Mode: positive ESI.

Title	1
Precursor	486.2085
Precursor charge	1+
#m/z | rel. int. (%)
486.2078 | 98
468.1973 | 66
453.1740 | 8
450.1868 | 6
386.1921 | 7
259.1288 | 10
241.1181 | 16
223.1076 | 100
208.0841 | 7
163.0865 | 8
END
Ion formula probably C21H32N3O10+. Confidence 0.59. RT 1.2 min.
Annotated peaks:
- 163.0865 C9H11N2O+
- 223.1076 C11H15N2O3+
- 241.1181 C11H17N2O4+
- 259.1288 C11H19N2O5+
- 386.1921 C17H28N3O7+
- 450.1868 C21H28N3O8+ (loss of 2 H2O)
- 468.1973 C21H30N3O9+ (loss of H2O)
- 486.2078 C21H32N3O10+ precursor

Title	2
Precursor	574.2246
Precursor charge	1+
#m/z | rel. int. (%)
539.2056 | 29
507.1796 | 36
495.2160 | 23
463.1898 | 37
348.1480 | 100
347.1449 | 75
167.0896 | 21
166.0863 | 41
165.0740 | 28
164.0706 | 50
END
Low-mass fragments fit 166.0863 C9H12NO2+. RT 1.1 min.

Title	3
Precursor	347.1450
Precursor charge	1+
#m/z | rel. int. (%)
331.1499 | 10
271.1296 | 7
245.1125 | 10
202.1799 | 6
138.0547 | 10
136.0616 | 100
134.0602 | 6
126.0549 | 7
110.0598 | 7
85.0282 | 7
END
Ion formula probably C14H23N2O8+. This ion alone may not settle the call. RT 1.0 min.

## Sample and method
Instrument: Orbitrap Fusion Lumos
Sample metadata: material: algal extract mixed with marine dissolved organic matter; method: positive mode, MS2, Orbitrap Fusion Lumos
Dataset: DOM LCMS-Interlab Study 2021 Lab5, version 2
